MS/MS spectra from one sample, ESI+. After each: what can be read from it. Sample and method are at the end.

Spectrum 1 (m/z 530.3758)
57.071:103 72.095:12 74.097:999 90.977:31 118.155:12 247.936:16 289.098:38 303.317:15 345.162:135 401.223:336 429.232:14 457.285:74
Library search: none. Tentative formulas, best first: C32H53NO3P+ 0.24. Small ions: 74.097 C4H12N+. tR 6.4 min.

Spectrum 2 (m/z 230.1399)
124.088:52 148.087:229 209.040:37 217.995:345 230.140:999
The ion is C12H16N5+. A better scan would help confirm this. tR 6.6 min.

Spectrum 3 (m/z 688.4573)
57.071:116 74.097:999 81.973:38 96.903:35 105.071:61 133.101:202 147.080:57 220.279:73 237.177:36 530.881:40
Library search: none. Formula: undetermined. Small ions: 147.080 C10H11O+, 133.101 C10H13+, 74.097 C4H12N+. tR 6.7 min.

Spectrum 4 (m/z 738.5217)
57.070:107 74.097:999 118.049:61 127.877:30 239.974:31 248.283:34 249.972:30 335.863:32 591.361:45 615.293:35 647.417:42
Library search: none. Formula: undetermined. Small ions: 74.097 C4H12N+, 57.070 C4H9+. tR 7.3 min.

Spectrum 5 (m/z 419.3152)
57.071:470[C4H9+] 63.976:55 71.086:999[C5H11+] 80.999:56 85.102:427[C6H13+] 139.893:58 149.023:863[C8H5O3+]
Likely formula C26H42O4 ([M+H]+, ion C26H43O4+). Likely class: Benzene and substituted derivatives. Confidence 0.98. tR 8.3 min.
Candidates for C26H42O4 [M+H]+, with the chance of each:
  Diisononyl phthalate, CC(C)CCCCCCOC(=O)c1ccccc1C(=O)OCCCCCCC(C)C, p=0.30
  Bis(3,5,5-trimethylhexyl) phthalate, CC(CCOC(=O)c1ccccc1C(=O)OCCC(C)CC(C)(C)C)CC(C)(C)C, p=0.05
  bis(2,4-dimethylheptyl) benzene-1,2-dicarboxylate, CCCC(C)CC(C)COC(=O)c1ccccc1C(=O)OCC(C)CC(C)CCC, p=0.03
  none of these, p=0.62

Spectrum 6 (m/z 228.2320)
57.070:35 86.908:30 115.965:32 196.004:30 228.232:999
The ion is C14H30NO+. tR 9.1 min.

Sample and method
Source: Escherichia coli
Acquired on: Q Exactive HF
Preparation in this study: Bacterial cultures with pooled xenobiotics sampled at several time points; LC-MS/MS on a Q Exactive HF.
Time: time point 4
Method: Q Exactive HF
Data set: 20220524 ChemProp2 Xenobiotic Metabolism Experiment 2
